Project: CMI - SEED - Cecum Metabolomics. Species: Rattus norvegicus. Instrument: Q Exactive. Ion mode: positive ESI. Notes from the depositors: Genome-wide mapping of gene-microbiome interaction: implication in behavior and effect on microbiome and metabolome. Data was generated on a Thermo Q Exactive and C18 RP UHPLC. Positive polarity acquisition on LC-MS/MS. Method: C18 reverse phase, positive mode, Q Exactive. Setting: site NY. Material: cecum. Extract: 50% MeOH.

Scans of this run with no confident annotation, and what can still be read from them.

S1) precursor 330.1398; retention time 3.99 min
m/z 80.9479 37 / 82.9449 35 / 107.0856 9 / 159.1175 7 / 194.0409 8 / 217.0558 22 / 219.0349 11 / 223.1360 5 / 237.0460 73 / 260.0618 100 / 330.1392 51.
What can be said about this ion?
The ion is C12H20N5O6+. This ion alone may not settle the call.

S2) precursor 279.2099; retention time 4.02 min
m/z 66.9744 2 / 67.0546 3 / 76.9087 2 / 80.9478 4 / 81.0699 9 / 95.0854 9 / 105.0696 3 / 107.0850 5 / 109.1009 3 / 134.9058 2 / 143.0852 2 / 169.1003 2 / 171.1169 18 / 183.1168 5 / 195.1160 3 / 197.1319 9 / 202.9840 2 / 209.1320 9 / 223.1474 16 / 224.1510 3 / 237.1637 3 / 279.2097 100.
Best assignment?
Best ion formula, uncertain: C21H27+. Estimated probability 0.64.
Peak assignments: 67.0546 C5H7+; 81.0699 C6H9+; 95.0854 C7H11+; 105.0696 C8H9+; 107.0850 C8H11+; 109.1009 C8H13+; 143.0852 C11H11+; 169.1003 C13H13+; 171.1169 C13H15+; 183.1168 C14H15+ (loss of C7H12); 195.1160 C15H15+ (loss of C6H12); 197.1319 C15H17+ (loss of C6H10); 209.1320 C16H17+ (loss of C5H10); 223.1474 C17H19+ (loss of C4H8); 237.1637 C18H21+ (loss of C3H6); 279.2097 precursor

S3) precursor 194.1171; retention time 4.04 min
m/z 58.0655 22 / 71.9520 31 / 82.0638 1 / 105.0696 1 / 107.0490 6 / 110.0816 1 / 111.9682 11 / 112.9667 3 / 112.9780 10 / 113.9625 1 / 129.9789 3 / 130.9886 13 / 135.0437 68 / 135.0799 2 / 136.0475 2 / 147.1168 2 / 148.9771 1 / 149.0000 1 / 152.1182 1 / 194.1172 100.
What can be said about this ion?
Likely formula C11H16NO2 ([M]+, ion C11H16NO2+). Estimated probability 0.81.
Peak assignments: 58.0655 C3H8N+; 107.0490 C7H7O+ (loss of C4H9NO); 135.0437 C8H7O2+ (loss of C3H9N); 194.1172 precursor
Candidates for C11H16NO2 [M]+, with the chance of each: (4-carboxyphenyl)methyl-trimethylazanium, C[N+](C)(C)Cc1ccc(C(=O)O)cc1 48%; (3-carboxyphenyl)methyl-trimethylazanium, C[N+](C)(C)Cc1cccc(C(=O)O)c1 3%; other 49%

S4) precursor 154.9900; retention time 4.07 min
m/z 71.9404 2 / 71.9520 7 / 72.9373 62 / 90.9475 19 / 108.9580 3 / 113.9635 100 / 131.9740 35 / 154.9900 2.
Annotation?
Reads as inorganic or metal-containing ion. Estimated probability 0.80.

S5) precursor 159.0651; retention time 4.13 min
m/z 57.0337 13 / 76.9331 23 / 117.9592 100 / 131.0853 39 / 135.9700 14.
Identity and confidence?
Best ion formula, uncertain: C7H11O4+. This scan alone may not settle the call.

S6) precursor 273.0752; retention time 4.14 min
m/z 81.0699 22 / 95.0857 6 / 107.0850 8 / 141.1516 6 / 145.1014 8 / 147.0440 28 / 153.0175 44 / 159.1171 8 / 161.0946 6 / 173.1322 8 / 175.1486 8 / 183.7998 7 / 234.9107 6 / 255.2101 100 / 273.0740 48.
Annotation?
Likely formula C15H12O5 ([M+H]+, ion C15H13O5+).

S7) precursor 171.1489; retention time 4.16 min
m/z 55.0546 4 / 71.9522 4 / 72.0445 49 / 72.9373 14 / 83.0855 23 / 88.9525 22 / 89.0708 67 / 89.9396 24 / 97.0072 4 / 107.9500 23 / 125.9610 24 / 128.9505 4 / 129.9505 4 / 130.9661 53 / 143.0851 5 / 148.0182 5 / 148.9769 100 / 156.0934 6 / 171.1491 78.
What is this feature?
Best ion formula, uncertain: C9H19N2O+.

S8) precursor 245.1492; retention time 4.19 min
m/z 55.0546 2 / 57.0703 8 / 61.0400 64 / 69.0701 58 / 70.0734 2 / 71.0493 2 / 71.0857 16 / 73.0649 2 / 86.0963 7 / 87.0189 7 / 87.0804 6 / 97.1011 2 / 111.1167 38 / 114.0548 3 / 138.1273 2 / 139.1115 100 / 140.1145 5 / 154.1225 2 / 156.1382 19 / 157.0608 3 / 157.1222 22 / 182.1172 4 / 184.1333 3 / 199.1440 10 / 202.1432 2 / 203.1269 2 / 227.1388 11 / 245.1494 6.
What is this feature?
Tentatively 2-(carbamoylcarbamoyl)-2-ethyl-3-methylhexanoic acid, CCCC(C)C(CC)(C(=O)O)C(=O)NC(N)=O (C11H20N2O4, [M+H]+). Class: Carboxylic acids and derivatives. Estimated probability 0.67.
Peak assignments: 57.0703 C4H9+; 69.0701 C5H9+; 71.0857 C5H11+; 86.0963 C5H12N+; 87.0189 C2H3N2O2+; 87.0804 C5H11O+; 111.1167 C8H15+; 139.1115 C9H15O+; 156.1382 C9H18NO+ (loss of C2H3NO3); 157.1222 C9H17O2+ (loss of C2H4N2O2); 199.1440 C10H19N2O2+ (loss of CH2O2); 227.1388 C11H19N2O3+ (loss of H2O); 245.1494 precursor
Candidates for C11H20N2O4 [M+H]+, with the chance of each: 2-(carbamoylcarbamoyl)-2-ethyl-3-methylhexanoic acid, CCCC(C)C(CC)(C(=O)O)C(=O)NC(N)=O 67%; other 33%

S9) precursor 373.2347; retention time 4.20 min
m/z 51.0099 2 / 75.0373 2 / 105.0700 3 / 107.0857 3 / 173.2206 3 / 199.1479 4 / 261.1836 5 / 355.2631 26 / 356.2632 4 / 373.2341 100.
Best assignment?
Best ion formula, uncertain: C21H34NaO4+. This scan alone may not settle the call.

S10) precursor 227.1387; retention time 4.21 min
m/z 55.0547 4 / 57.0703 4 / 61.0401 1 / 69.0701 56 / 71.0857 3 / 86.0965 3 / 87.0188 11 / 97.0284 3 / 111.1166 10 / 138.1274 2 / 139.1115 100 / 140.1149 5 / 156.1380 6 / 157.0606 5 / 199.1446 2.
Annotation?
Tentatively pentobarbital, CCCC(C)C1(CC)C(=O)NC(=O)NC1=O (C11H18N2O3, [M+H]+). Class: Diazines. Estimated probability 0.66.
Peak assignments: 69.0701 C5H9+; 87.0188 C2H3N2O2+; 111.1166 C8H15+; 139.1115 C9H15O+ (loss of C2H4N2O2); 156.1380 C9H18NO+ (loss of C2HNO2); 157.0606 C6H9N2O3+ (loss of C5H10)
Candidates for C11H18N2O3 [M+H]+, with the chance of each: pentobarbital, CCCC(C)C1(CC)C(=O)NC(=O)NC1=O 66%; Amobarbital, CCC1(CCC(C)C)C(=O)N=C(O)NC1=O 20%; other 14%

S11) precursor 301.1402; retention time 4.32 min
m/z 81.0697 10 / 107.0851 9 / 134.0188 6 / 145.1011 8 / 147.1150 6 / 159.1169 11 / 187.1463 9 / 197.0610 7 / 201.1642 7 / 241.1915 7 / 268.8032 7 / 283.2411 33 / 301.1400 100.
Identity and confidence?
Best ion formula, uncertain: C16H22NaO4+.

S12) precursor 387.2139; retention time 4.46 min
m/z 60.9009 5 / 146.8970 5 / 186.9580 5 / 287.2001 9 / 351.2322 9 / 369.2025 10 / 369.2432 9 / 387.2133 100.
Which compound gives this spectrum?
Likely formula C21H32O5 ([M+Na]+, ion C21H32NaO5+).

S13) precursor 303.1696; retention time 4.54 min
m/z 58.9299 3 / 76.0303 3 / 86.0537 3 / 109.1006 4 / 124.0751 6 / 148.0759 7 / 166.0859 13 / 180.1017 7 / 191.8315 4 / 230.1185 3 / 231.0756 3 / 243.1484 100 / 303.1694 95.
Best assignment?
Tentatively CCC1=C(C)C(=O)NC1=Cc1[nH]c(C)c(CCC(=O)O)c1C or a related isomer (C17H22N2O3, [M+H]+). Class: Tetrapyrroles and derivatives. Estimated probability 0.51.
Peak assignments: 124.0751 C7H10NO+; 148.0759 C9H10NO+; 166.0859 C9H12NO2+; 180.1017 C10H14NO2+; 243.1484 C15H19N2O+ (loss of C2H4O2); 303.1694 precursor
Candidates for C17H22N2O3 [M+H]+, with the chance of each: CCC1=C(C)C(=O)NC1=Cc1[nH]c(C)c(CCC(=O)O)c1C 29%; CCC1=C(CC)C(=Cc2[nH]cc(CCC(=O)O)c2C)NC1=O 5%; CCC1=C(C)C(=O)NC1=Cc1cc(C)c(CCCC(=O)O)[nH]1 4%; other 62%

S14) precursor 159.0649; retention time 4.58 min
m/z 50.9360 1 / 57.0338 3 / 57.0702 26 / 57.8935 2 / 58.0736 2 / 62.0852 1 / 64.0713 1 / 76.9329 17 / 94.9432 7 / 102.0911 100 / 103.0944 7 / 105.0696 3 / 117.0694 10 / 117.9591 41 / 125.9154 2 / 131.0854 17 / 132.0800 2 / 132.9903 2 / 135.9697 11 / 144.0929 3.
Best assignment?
Reads as inorganic or metal-containing ion. This scan alone may not settle the call. Estimated probability 0.78.

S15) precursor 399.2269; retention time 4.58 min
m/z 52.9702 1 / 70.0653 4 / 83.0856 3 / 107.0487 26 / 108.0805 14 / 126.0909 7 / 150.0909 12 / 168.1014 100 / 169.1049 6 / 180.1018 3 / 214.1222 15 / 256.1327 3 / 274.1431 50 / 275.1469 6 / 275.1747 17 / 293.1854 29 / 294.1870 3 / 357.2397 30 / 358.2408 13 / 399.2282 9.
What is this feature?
Likely formula C23H30N2O4 ([M+H]+, ion C23H31N2O4+). This scan alone may not settle the call. Estimated probability 0.79.
Peak assignments: 107.0487 C7H7O+; 108.0805 C7H10N+; 126.0909 C7H12NO+; 150.0909 C9H12NO+; 168.1014 C9H14NO2+; 214.1222 C14H16NO+; 274.1431 C16H20NO3+; 275.1747 C16H23N2O2+; 293.1854 C16H25N2O3+; 399.2282 precursor

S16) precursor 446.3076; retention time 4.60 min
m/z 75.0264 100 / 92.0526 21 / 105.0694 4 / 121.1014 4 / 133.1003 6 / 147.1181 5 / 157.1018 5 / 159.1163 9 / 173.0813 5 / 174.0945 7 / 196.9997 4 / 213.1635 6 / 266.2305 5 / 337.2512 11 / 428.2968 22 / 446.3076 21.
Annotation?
Best ion formula, uncertain: C27H44NO2S+. Estimated probability 0.72.
Peak assignments: 75.0264 C3H7S+; 92.0526 C3H10NS+; 105.0694 C8H9+; 121.1014 C9H13+; 133.1003 C10H13+; 157.1018 C12H13+; 159.1163 C12H15+; 174.0945 C8H16NOS+; 213.1635 C16H21+; 337.2512 C24H33O+; 428.2968 C27H42NOS+ (loss of H2O); 446.3076 precursor
Candidates, with the chance of each: CSCCNC(=O)CCC(C)C1CCC2C3C(O)C(O)C4CC(O)CCC4(C)C3CCC12C as [M+H-2H2O]+ 17%; CSCCNC(=O)CCC(C)C1CCC2C3C(O)CC4CC(=O)CCC4(C)C3CCC12C as [M+H-H2O]+ (in silico) 6%; other 77%

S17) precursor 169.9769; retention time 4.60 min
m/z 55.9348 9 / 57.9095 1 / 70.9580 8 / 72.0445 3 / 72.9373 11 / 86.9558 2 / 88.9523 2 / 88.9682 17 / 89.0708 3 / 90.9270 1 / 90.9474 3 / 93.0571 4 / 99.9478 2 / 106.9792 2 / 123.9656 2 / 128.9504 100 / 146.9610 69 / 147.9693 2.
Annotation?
Reads as inorganic or metal-containing ion. Estimated probability 0.80.

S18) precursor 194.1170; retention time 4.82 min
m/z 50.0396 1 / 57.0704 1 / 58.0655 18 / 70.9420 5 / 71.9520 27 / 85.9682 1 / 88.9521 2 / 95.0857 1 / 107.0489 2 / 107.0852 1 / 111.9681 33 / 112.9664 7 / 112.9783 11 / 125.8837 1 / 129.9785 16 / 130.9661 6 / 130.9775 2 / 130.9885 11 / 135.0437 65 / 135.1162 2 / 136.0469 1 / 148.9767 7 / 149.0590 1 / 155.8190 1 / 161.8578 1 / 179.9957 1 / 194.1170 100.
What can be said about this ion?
Likely formula C11H16NO2 ([M]+, ion C11H16NO2+).

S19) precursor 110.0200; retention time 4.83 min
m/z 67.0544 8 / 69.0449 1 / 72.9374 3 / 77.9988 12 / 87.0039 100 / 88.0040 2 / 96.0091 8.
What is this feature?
Reads as magnesium adduct ion (MgC2H4N3O+). This scan alone may not settle the call. Estimated probability 0.90.
